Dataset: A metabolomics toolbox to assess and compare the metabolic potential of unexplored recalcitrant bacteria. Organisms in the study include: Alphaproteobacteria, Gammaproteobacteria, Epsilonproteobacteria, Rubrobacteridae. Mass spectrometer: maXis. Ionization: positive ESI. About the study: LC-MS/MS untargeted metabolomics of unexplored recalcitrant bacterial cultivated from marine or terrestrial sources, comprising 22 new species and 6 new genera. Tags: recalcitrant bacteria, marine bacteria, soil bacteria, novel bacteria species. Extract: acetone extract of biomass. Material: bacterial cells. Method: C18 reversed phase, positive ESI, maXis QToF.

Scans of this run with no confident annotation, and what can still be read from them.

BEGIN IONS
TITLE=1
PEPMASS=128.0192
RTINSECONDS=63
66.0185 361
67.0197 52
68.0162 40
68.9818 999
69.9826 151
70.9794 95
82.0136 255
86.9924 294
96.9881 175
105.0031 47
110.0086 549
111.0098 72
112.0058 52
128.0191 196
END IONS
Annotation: Reads as magnesium adduct ion (MgC3H6NO3+).

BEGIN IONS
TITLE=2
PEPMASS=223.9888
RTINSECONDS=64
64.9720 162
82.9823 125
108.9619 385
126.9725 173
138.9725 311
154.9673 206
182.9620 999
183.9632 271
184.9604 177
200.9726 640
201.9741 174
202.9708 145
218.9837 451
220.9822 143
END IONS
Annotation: Likely inorganic or metal-containing ion.

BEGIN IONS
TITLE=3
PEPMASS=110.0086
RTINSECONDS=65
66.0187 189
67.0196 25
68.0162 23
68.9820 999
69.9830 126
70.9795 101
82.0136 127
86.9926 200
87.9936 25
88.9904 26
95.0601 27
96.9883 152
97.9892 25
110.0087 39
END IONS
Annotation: Reads as magnesium adduct ion (MgC3H4NO2+).

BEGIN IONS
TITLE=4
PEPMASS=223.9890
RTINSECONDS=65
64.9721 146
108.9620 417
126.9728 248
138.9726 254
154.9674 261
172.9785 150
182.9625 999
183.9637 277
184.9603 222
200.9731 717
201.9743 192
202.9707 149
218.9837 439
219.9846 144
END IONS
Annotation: Likely inorganic or metal-containing ion.

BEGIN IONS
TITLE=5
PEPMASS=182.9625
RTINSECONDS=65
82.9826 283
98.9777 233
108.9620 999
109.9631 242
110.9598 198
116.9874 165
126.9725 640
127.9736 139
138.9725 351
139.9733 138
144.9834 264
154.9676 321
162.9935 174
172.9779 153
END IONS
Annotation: Likely inorganic or metal-containing ion.

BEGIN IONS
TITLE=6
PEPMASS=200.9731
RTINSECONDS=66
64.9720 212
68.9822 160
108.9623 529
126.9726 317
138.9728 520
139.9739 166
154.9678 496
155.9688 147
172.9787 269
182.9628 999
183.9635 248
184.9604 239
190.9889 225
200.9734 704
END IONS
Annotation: Likely inorganic or metal-containing ion.

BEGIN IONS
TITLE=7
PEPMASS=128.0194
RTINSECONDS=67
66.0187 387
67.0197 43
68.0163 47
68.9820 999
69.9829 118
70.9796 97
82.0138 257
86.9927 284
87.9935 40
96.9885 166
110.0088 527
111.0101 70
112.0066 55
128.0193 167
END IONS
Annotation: Reads as magnesium adduct ion (MgC3H6NO3+).

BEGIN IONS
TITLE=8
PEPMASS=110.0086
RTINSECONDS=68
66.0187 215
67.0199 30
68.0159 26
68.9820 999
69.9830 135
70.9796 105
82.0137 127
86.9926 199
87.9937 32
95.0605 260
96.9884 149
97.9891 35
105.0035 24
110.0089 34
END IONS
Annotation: Reads as magnesium adduct ion (MgC3H4NO2+).

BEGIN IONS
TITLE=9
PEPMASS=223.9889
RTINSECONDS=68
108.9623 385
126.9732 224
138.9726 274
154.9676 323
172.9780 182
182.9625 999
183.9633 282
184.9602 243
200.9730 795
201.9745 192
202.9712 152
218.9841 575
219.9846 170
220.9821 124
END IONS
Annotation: Likely inorganic or metal-containing ion.

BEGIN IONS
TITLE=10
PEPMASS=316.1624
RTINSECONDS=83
83.0602 53 C4H7N2+
84.0444 999 C4H6NO+
85.0479 36
101.0713 301 C4H9N2O+
126.0549 24
128.0823 184 C5H10N3O+
129.0660 279 C5H9N2O2+
143.0816 239 C6H11N2O2+
146.0927 247 C5H12N3O2+
171.0768 279 C7H11N2O3+
172.0799 24
240.0984 81 C10H14N3O4+ (loss of C2H8N2O)
END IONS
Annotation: [M+H]+ of C12H21N5O5; probably N2-Acetyl-glutaminyl-glutamamide, CC(=O)NC(CCC(N)=O)C(=O)NC(CCC(N)=O)C(N)=O or a near isomer. Likely class: Carboxylic acids and derivatives.
Ranked candidates for C12H21N5O5 [M+H]+: 78% N2-Acetyl-glutaminyl-glutamamide, CC(=O)NC(CCC(N)=O)C(=O)NC(CCC(N)=O)C(N)=O; 22% other

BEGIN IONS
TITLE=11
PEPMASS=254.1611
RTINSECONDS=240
70.0652 230 C4H8N+
98.0599 97 C5H8NO+
125.0711 98 C6H9N2O+
167.1168 62
194.1288 96 C10H16N3O+ (loss of CH4N2O)
195.1130 999 C10H15N2O2+ (loss of CH5N3)
196.1164 82
197.1284 99 C10H17N2O2+ (loss of CH3N3)
198.9320 56
216.9412 78
234.9518 77
237.1340 54 C11H17N4O2+ (loss of NH3)
254.1616 684 C11H20N5O2+ (precursor)
END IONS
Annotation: [M+H]+ of C11H19N5O2; a weak lead is Verpacamide A, NC(N)=NCCCC1NC(=O)C2CCCN2C1=O or something close to it. Likely class: Carboxylic acids and derivatives.
Ranked candidates for C11H19N5O2 [M+H]+: 58% Verpacamide A, NC(N)=NCCCC1NC(=O)C2CCCN2C1=O; 42% other

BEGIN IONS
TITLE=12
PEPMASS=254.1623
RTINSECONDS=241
70.0649 229 C4H8N+
98.0605 103 C5H8NO+
125.0706 75 C6H9N2O+
167.1171 50
194.1286 137 C10H16N3O+ (loss of CH4N2O)
195.1130 999 C10H15N2O2+ (loss of CH5N3)
196.1161 106
197.1291 58 C10H17N2O2+ (loss of CH3N3)
198.9307 78
216.9414 71
234.9527 102
237.1340 51 C11H17N4O2+ (loss of NH3)
254.1616 661 C11H20N5O2+ (precursor)
END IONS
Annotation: [M+H]+ of C11H19N5O2; a weak lead is Verpacamide A, NC(N)=NCCCC1NC(=O)C2CCCN2C1=O or something close to it. Likely class: Carboxylic acids and derivatives.
Ranked candidates for C11H19N5O2 [M+H]+: 58% Verpacamide A, NC(N)=NCCCC1NC(=O)C2CCCN2C1=O; 42% other

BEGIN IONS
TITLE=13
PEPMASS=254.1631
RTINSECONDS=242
70.0651 215 C4H8N+
98.0606 100 C5H8NO+
125.0714 88 C6H9N2O+
167.1176 46 C9H15N2O+ (loss of C2H5N3O)
194.1291 111 C10H16N3O+ (loss of CH4N2O)
195.1132 999 C10H15N2O2+ (loss of CH5N3)
196.1163 104
197.1300 61 C10H17N2O2+ (loss of CH3N3)
198.9310 71
216.9424 52
234.9531 57
237.1356 63 C11H17N4O2+ (loss of NH3)
254.1617 642 C11H20N5O2+ (precursor)
END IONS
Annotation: [M+H]+ of C11H19N5O2; a weak lead is Verpacamide A, NC(N)=NCCCC1NC(=O)C2CCCN2C1=O or something close to it.
Ranked candidates for C11H19N5O2 [M+H]+: 58% Verpacamide A, NC(N)=NCCCC1NC(=O)C2CCCN2C1=O; 42% other

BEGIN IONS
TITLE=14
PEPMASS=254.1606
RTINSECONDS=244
70.0650 209 C4H8N+
98.0599 106 C5H8NO+
125.0711 75 C6H9N2O+
167.1183 53 C9H15N2O+ (loss of C2H5N3O)
194.1296 101 C10H16N3O+ (loss of CH4N2O)
195.1131 999 C10H15N2O2+ (loss of CH5N3)
196.1157 78
197.1285 72 C10H17N2O2+ (loss of CH3N3)
198.9310 48
216.9414 52
234.9524 77
237.1339 59 C11H17N4O2+ (loss of NH3)
254.1614 584 C11H20N5O2+ (precursor)
END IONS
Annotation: [M+H]+ of C11H19N5O2; a weak lead is Verpacamide A, NC(N)=NCCCC1NC(=O)C2CCCN2C1=O or something close to it.
Ranked candidates for C11H19N5O2 [M+H]+: 58% Verpacamide A, NC(N)=NCCCC1NC(=O)C2CCCN2C1=O; 42% other

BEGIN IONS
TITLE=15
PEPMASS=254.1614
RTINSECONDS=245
70.0651 165 C4H8N+
98.0603 70 C5H8NO+
125.0706 102 C6H9N2O+
167.1180 58 C9H15N2O+ (loss of C2H5N3O)
194.1292 97 C10H16N3O+ (loss of CH4N2O)
195.1131 999 C10H15N2O2+ (loss of CH5N3)
196.1157 115
197.1281 61 C10H17N2O2+ (loss of CH3N3)
198.9309 68
216.9404 62
234.9526 80
237.1363 39
254.1620 515 C11H20N5O2+ (precursor)
END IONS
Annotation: [M+H]+ of C11H19N5O2; a weak lead is Verpacamide A, NC(N)=NCCCC1NC(=O)C2CCCN2C1=O or something close to it.
Ranked candidates for C11H19N5O2 [M+H]+: 58% Verpacamide A, NC(N)=NCCCC1NC(=O)C2CCCN2C1=O; 42% other

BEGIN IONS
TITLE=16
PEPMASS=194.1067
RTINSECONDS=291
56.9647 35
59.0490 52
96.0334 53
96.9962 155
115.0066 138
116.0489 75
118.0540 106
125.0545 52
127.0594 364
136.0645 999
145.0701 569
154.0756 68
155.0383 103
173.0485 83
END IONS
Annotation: By mass alone: 59.0490 C3H7O+.

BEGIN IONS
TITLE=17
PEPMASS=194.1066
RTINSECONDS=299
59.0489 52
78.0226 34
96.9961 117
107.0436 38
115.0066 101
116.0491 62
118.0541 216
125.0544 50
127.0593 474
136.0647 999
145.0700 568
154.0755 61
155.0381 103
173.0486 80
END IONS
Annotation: By mass alone: 59.0489 C3H7O+.

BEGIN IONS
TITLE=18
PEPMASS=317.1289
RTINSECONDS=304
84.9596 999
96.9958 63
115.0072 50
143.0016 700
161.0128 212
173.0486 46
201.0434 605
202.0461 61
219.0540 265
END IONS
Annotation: Reads as calcium adduct ion (CaC13H25O6+).

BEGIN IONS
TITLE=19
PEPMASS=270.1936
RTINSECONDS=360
70.0655 83 C4H8N+
86.0968 44 C5H12N+
98.0604 156 C5H8NO+
183.1494 177 C10H19N2O+ (loss of C2H5N3O)
211.1449 999 C11H19N2O2+ (loss of CH5N3)
212.1475 103
253.1669 122 C12H21N4O2+ (loss of NH3)
254.1699 31
270.1934 724 C12H24N5O2+ (precursor)
END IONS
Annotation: [M+H]+ of C12H23N5O2; a weak lead is cyclo(L-Leu-Arg), CC(C)CC1NC(=O)C(CCCNC(=N)N)NC1=O or something close to it. Likely class: Carboxylic acids and derivatives.
Ranked candidates for C12H23N5O2 [M+H]+: 36% cyclo(L-Leu-Arg), CC(C)CC1NC(=O)C(CCCNC(=N)N)NC1=O; 8% CCC(C)C1NC(=O)C(CCCNC(=N)N)NC1=O (in silico); 56% other

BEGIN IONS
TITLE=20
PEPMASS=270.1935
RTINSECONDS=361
70.0655 60 C4H8N+
80.0492 25
85.0399 23
86.0965 53 C5H12N+
98.0601 163 C5H8NO+
113.1074 25
138.1275 25
182.1654 25
183.1499 196 C10H19N2O+ (loss of C2H5N3O)
210.1604 24
211.1449 999 C11H19N2O2+ (loss of CH5N3)
212.1479 121
253.1671 138 C12H21N4O2+ (loss of NH3)
270.1934 698 C12H24N5O2+ (precursor)
END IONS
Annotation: [M+H]+ of C12H23N5O2; a weak lead is cyclo(L-Leu-Arg), CC(C)CC1NC(=O)C(CCCNC(=N)N)NC1=O or something close to it. Likely class: Carboxylic acids and derivatives.
Ranked candidates for C12H23N5O2 [M+H]+: 36% cyclo(L-Leu-Arg), CC(C)CC1NC(=O)C(CCCNC(=N)N)NC1=O; 8% CCC(C)C1NC(=O)C(CCCNC(=N)N)NC1=O (in silico); 56% other

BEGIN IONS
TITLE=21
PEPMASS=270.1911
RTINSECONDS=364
70.0652 61 C4H8N+
85.0396 24
86.0964 29
98.0601 121 C5H8NO+
110.0605 34
138.1281 31
183.1495 186 C10H19N2O+ (loss of C2H5N3O)
184.1536 23
210.1613 31
211.1448 999 C11H19N2O2+ (loss of CH5N3)
212.1483 128
253.1667 153 C12H21N4O2+ (loss of NH3)
254.1709 23
270.1933 757 C12H24N5O2+ (precursor)
END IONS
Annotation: [M+H]+ of C12H23N5O2; a weak lead is cyclo(L-Leu-Arg), CC(C)CC1NC(=O)C(CCCNC(=N)N)NC1=O or something close to it.
Ranked candidates for C12H23N5O2 [M+H]+: 36% cyclo(L-Leu-Arg), CC(C)CC1NC(=O)C(CCCNC(=N)N)NC1=O; 8% CCC(C)C1NC(=O)C(CCCNC(=N)N)NC1=O (in silico); 56% other

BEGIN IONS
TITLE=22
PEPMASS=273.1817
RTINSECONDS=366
70.0652 82 C4H8N+
86.0966 54 C5H12N+
98.0601 40 C5H8NO+
98.0974 63 C6H12N+
114.0918 50 C6H12NO+
116.0710 172 C5H10NO2+
126.1282 327 C8H16N+
127.1312 41
160.0973 999 C7H14NO3+
161.1002 106
172.1343 43 C9H18NO2+
212.1478 64
271.1976 49
273.1814 214 C13H25N2O4+ (precursor)
END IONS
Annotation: Best ion formula, uncertain: C13H25N2O4+. A better scan would help confirm this.

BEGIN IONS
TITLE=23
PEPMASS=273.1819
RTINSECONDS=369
70.0650 145 C4H8N+
86.0964 69 C5H12N+
96.0815 65 C6H10N+
98.0604 53 C5H8NO+
98.0971 65 C6H12N+
116.0711 218 C5H10NO2+
126.1280 446 C8H16N+
160.0972 999 C7H14NO3+
161.1004 50
172.1335 78 C9H18NO2+
227.1774 40
273.1820 291 C13H25N2O4+ (precursor)
END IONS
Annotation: Best ion formula, uncertain: C13H25N2O4+. A better scan would help confirm this.

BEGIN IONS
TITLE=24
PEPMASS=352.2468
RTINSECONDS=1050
81.0185 999 CH5O4+
94.0266 232 C3H5NNaO+
136.0733 60 C6H11NNaO+
150.0894 211 C7H13NNaO+
165.1125 307 C7H17O4+
192.0994 63 C9H15NNaO2+
194.1159 826 C9H17NNaO2+
195.1190 135
210.1107 52 C9H17NNaO3+
END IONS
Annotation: Likely formula C18H35NO4 ([M+Na]+, ion C18H35NNaO4+).
Ranked candidates for C18H35NO4 [M+Na]+: 19% CCCCCCCCC1OOC(CCCCCCCC(N)=O)O1 (in silico); 81% other

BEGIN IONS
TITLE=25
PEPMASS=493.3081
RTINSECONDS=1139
95.0851 7 C7H11+
307.2628 23 C20H35O2+
493.3055 999 C30H41N2O4+ (precursor)
END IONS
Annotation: Best ion formula, uncertain: C30H41N2O4+.

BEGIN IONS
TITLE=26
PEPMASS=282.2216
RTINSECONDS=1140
69.0702 13 C5H9+
83.0852 12
93.0574 46 C6H7N+•
94.0649 30 C6H8N+
95.0859 12
97.1015 22 C7H13+
106.0654 114 C7H8N+
119.0727 21
121.1017 11
134.0966 303 C9H12N+
135.0996 41
210.1285 21 C15H16N+ (loss of C5H12)
211.1349 30
282.2225 999 C20H28N+ (precursor)
END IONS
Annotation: Tentatively N-phenyl-4-(2,4,4-trimethylpentan-2-yl)aniline, CC(C)(C)CC(C)(C)c1ccc(Nc2ccccc2)cc1 (C20H27N, [M+H]+).
Ranked candidates for C20H27N [M+H]+: 54% N-phenyl-4-(2,4,4-trimethylpentan-2-yl)aniline, CC(C)(C)CC(C)(C)c1ccc(Nc2ccccc2)cc1; 10% DBDPA, CC(C)(C)c1ccc(Nc2ccc(C(C)(C)C)cc2)cc1; 6% 4-(2-methylheptan-2-yl)-N-phenylaniline, CCCCCC(C)(C)c1ccc(Nc2ccccc2)cc1; 30% other

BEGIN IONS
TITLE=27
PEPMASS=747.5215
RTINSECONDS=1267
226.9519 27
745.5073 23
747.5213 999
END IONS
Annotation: Best ion formula, uncertain: C38H76NaO12+. Another ion of the same compound would help confirm this.

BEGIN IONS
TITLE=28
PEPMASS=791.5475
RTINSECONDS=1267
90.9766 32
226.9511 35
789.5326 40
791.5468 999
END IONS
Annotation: Best ion formula, uncertain: C40H80NaO13+. Another ion of the same compound would help confirm this.

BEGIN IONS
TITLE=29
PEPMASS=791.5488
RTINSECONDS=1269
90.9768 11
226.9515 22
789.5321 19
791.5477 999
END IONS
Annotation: Best ion formula, uncertain: C40H80NaO13+. Another ion of the same compound would help confirm this.
